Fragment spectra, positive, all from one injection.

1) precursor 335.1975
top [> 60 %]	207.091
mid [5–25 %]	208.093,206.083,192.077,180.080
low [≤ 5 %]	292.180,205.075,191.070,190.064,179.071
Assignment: Likely CN1CCN(Cc2ccc(-c3ccccc3-c3nn[nH]n3)cc2)CC1 (C19H22N6, [M+H]+). Likely class: Benzene and substituted derivatives. Elutes at 4.6 min.
Peaks: m/z 180.080 C13H10N+; m/z 205.075 C14H9N2+; m/z 207.091 C14H11N2+
Ranked candidates for C19H22N6 [M+H]+: CN1CCN(Cc2ccc(-c3ccccc3-c3nn[nH]n3)cc2)CC1 0.75; CCCCC(N)=NCc1ccc(-c2ccccc2-c2nn[nH]n2)cc1 0.03; something else 0.22

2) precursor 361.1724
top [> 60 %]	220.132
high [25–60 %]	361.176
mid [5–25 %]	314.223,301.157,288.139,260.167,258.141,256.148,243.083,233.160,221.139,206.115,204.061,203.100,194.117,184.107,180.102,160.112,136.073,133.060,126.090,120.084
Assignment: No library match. No formula scored well. Small ions: 160.112 C11H14N+. Elutes at 4.6 min.

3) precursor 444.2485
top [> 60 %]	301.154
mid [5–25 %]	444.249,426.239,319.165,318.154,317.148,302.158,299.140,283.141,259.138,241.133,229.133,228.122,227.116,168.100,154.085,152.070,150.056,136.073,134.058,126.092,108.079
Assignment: Ion C24H34N3O5+, likely [M+H]+ of C24H33N3O5; structure open. Likely class: Tetrapyrroles and derivatives. Elutes at 4.6 min.
Peaks: m/z 126.092 C7H12NO+; m/z 152.070 C8H10NO2+; m/z 154.085 C8H12NO2+; m/z 227.116 C11H17NO4+•; m/z 228.122 C11H18NO4+; m/z 229.133 C14H17N2O+; m/z 241.133 C15H17N2O+; m/z 283.141 C14H21NO5+•; m/z 299.140 C17H19N2O3+; m/z 301.154 C17H21N2O3+; m/z 317.148 C17H21N2O4+; m/z 319.165 C17H23N2O4+; m/z 426.239 C24H32N3O4+ (H2O lost); m/z 444.249 precursor

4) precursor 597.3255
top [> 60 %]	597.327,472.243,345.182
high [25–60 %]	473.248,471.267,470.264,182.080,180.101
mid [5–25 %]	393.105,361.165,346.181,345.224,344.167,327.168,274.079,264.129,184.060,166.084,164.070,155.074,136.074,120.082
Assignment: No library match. No formula scored well. Small ions: 120.082 C8H10N+. Elutes at 4.7 min.

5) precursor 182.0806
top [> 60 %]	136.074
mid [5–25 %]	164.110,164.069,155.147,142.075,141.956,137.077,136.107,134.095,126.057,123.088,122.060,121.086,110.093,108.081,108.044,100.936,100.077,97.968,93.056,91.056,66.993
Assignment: Ion C9H12NO3+, likely [M+H]+ of C9H11NO3; structure open. Elutes at 4.7 min.
Peaks: m/z 108.044 C6H6NO+ (C3H6O2 lost); m/z 108.081 C7H10N+ (C2H2O3 lost); m/z 122.060 C7H8NO+ (C2H4O2 lost); m/z 136.074 C8H10NO+ (CH2O2 lost); m/z 164.069 C9H10NO2+ (H2O lost)

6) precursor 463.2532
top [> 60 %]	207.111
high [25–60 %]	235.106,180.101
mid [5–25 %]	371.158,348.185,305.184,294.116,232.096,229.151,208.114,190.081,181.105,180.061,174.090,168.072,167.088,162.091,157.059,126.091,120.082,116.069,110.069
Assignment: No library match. No formula scored well. Small ions: 120.082 C8H10N+, 116.069 C5H10NO2+. Elutes at 4.8 min.

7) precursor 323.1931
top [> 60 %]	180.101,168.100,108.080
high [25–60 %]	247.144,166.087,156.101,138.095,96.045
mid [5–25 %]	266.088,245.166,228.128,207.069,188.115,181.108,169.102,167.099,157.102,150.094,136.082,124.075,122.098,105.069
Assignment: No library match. No formula scored well. Small ions: 108.080 C7H10N+. Elutes at 4.8 min.

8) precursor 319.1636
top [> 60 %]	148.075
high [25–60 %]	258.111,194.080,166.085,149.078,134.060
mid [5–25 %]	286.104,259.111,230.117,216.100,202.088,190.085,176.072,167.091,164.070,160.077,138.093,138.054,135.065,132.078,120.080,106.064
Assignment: Ion C17H23N2O4+, likely [M+H]+ of C17H22N2O4; structure open. A better scan would help confirm this. Elutes at 4.9 min.
Peaks: m/z 120.080 C8H10N+; m/z 134.060 C8H8NO+; m/z 138.054 C7H8NO2+; m/z 148.075 C9H10NO+; m/z 164.070 C9H10NO2+; m/z 166.085 C9H12NO2+; m/z 176.072 C10H10NO2+; m/z 190.085 C11H12NO2+; m/z 194.080 C10H12NO3+; m/z 216.100 C13H14NO2+; m/z 230.117 C14H16NO2+ (C3H7NO2 lost); m/z 258.111 C15H16NO3+ (C2H7NO lost)
Ranked candidates for C17H22N2O4 [M+H]+: CCc1c(Cc2[nH]c(C(=O)O)c(C)c2CC)[nH]c(C(=O)O)c1C 0.11; something else 0.89

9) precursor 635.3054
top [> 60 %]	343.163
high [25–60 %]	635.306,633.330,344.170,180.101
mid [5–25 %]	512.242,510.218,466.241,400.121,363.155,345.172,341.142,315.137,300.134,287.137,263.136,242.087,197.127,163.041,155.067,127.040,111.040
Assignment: Ion formula probably C34H43N4O8+. The call may need more than this one scan. Elutes at 4.9 min.
Peaks: m/z 155.067 C6H9N3O2+•; m/z 180.101 C10H14NO2+; m/z 197.127 C10H17N2O2+; m/z 242.087 C7H16NO8+; m/z 287.137 C16H19N2O3+; m/z 300.134 C16H18N3O3+; m/z 315.137 C22H19O2+; m/z 341.142 C23H19NO2+•; m/z 344.170 C16H26NO7+; m/z 363.155 C18H23N2O6+; m/z 466.241 C24H36NO8+; m/z 635.306 precursor

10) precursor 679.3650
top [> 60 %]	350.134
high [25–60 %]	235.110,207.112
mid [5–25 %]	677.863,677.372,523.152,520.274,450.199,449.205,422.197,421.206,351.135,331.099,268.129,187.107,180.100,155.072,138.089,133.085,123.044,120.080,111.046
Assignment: Ion formula probably C32H51N6O10+. A better scan would help confirm this. Elutes at 4.9 min.
Peaks: m/z 120.080 C8H10N+; m/z 123.044 C7H7O2+; m/z 138.089 C6H10N4+•; m/z 155.072 C11H9N+•; m/z 187.107 C8H15N2O3+; m/z 207.112 C11H15N2O2+; m/z 268.129 C12H18N3O4+; m/z 350.134 C16H20N3O6+; m/z 449.205 C21H29N4O7+; m/z 450.199 C20H28N5O7+; m/z 520.274 C25H38N5O7+

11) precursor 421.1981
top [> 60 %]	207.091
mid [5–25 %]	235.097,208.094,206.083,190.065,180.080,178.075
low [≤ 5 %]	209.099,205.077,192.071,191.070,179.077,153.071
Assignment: Ion C22H25N6O3+, likely [M+H]+ of C22H24N6O3; structure open. Elutes at 4.9 min.
Peaks: m/z 180.080 C13H10N+; m/z 190.065 C14H8N+; m/z 207.091 C14H11N2+; m/z 235.097 C14H11N4+

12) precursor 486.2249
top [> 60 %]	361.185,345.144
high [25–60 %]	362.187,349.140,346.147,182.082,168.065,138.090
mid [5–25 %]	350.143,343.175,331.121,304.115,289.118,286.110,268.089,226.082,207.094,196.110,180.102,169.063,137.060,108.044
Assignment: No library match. Candidate ion formulas, none certain: C23H37NO8P+ (score 0.51, explains 94%). The first would be C23H36NO8P as [M+H]+. Under C23H37NO8P+: main product ions: 349.140 C15H26O7P+, 345.144 C16H26O6P+, 304.115 C9H23NO8P+, 289.118 C13H22O5P+, 196.110 C7H19NO3P+, 182.082 C9H12NO3+, 180.102 C10H14NO2+, 169.063 C5H14O4P+, 168.065 C8H10NO3+, 138.090 C8H12NO+, 137.060 C8H9O2+, 108.044 C6H6NO+. Elutes at 5.0 min.

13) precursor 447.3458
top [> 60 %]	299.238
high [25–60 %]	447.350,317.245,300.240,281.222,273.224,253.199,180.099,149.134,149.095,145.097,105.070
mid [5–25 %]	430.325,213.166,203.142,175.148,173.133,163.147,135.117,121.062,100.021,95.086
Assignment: Ion formula probably C28H47O4+. Elutes at 5.0 min.

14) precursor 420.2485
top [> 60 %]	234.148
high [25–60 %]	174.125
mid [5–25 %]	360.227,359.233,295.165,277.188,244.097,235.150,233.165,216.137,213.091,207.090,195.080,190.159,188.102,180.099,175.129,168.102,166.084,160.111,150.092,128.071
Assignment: Ion C22H34N3O5+, likely [M+H]+ of C22H33N3O5; structure open. Elutes at 5.0 min.
Peaks: m/z 128.071 C6H10NO2+; m/z 150.092 C9H12NO+; m/z 160.111 C11H14N+; m/z 168.102 C9H14NO2+; m/z 188.102 C7H14N3O3+; m/z 190.159 C13H20N+; m/z 195.080 C14H11O+; m/z 207.090 C14H11N2+; m/z 213.091 C14H13O2+; m/z 216.137 C14H18NO+; m/z 233.165 C14H21N2O+; m/z 234.148 C14H20NO2+; m/z 244.097 C14H14NO3+; m/z 295.165 C15H23N2O4+; m/z 359.233 C21H31N2O3+ (CH3NO2 lost); m/z 360.227 C20H30N3O3+ (C2H4O2 lost)

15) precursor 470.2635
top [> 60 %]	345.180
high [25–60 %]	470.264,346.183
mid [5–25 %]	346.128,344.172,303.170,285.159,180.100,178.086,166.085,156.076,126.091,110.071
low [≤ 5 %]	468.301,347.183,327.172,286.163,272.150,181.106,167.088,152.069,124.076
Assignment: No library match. Candidate ion formulas, none certain: C26H36N3O5+ (score 0.14, explains 84%). Elutes at 5.0 min.

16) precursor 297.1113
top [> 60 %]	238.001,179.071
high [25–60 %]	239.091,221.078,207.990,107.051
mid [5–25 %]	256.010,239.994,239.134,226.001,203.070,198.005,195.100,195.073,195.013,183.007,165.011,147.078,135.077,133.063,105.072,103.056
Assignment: Ion formula probably C18H17O4+. Some main peaks are unassigned, so the spectrum may be mixed. Elutes at 5.0 min.

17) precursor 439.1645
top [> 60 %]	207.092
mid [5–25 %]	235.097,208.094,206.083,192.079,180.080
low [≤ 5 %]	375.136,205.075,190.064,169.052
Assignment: [M+H]+ of C22H23ClN6O2; a weak lead is CC(O)CCc1nc(Cl)c(CO)n1Cc1ccc(-c2ccccc2-c2nn[nH]n2)cc1 or something close to it. Elutes at 5.0 min.
Peaks: m/z 180.080 C13H10N+; m/z 235.097 C14H11N4+
Ranked candidates for C22H23ClN6O2 [M+H]+: CC(O)CCc1nc(Cl)c(CO)n1Cc1ccc(-c2ccccc2-c2nn[nH]n2)cc1 0.32; CCCC(O)c1nc(Cl)c(CO)n1Cc1ccc(-c2ccccc2-c2nn[nH]n2)cc1 0.06; something else 0.62

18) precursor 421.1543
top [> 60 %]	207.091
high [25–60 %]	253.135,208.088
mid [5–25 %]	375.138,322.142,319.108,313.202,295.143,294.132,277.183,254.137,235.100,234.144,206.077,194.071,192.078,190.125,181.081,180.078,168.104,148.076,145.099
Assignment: Tentatively Losartan Carboxaldehyde, CCCCc1nc(Cl)c(C=O)n1Cc1ccc(-c2ccccc2-c2nn[nH]n2)cc1 (C22H21ClN6O, [M+H]+). Elutes at 5.1 min.

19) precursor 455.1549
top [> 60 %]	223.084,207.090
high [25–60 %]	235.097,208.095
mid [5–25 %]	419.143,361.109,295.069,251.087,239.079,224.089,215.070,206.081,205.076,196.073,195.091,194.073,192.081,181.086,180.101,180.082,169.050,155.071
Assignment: Ion formula probably C22H24ClN6O3+. Elutes at 5.1 min.
Peaks: m/z 155.071 C8H11O3+; m/z 169.050 C9H5N4+; m/z 192.081 C14H10N+; m/z 194.073 C11H13ClN+; m/z 195.091 C13H11N2+; m/z 196.073 C7H15ClNO3+; m/z 205.076 C14H9N2+; m/z 207.090 C8H16ClN2O2+; m/z 223.084 C8H16ClN2O3+; m/z 235.097 C14H11N4+; m/z 251.087 C9H11N6O3+; m/z 295.069 C11H12ClN6O2+; m/z 361.109 C20H16ClN5+•

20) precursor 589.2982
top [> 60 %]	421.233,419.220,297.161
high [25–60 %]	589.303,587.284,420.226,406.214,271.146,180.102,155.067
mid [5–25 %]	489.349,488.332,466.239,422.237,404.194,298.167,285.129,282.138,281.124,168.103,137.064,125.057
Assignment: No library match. No formula scored well. Small ions: 168.103 C9H14NO2+. Elutes at 5.1 min.

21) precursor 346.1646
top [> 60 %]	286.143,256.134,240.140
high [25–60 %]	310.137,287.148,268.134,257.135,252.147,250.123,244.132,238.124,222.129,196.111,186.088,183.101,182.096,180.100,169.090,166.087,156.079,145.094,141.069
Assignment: Ion C19H24NO5+, likely [M+H]+ of C19H23NO5; structure open. Elutes at 5.2 min.
Peaks: m/z 141.069 C11H9+; m/z 166.087 C9H12NO2+; m/z 180.100 C10H14NO2+; m/z 182.096 C13H12N+; m/z 183.101 C10H15O3+; m/z 196.111 C14H14N+; m/z 244.132 C15H18NO2+; m/z 250.123 C17H16NO+ (C2H8O4 lost); m/z 256.134 C16H18NO2+ (C3H6O3 lost); m/z 268.134 C17H18NO2+ (C2H6O3 lost); m/z 286.143 C17H20NO3+ (C2H4O2 lost)

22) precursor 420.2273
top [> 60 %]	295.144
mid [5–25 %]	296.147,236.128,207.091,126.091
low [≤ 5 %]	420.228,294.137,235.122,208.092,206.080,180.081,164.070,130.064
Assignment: Ion formula probably C25H30N3O3+. Elutes at 5.3 min.
Peaks: m/z 126.091 C7H12NO+; m/z 130.064 C9H8N+; m/z 207.091 C14H11N2+; m/z 236.128 C13H18NO3+; m/z 295.144 C18H19N2O2+; m/z 420.228 precursor

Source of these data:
The study covers: Homo sapiens, Rattus norvegicus
Acquired on: maXis
Preparation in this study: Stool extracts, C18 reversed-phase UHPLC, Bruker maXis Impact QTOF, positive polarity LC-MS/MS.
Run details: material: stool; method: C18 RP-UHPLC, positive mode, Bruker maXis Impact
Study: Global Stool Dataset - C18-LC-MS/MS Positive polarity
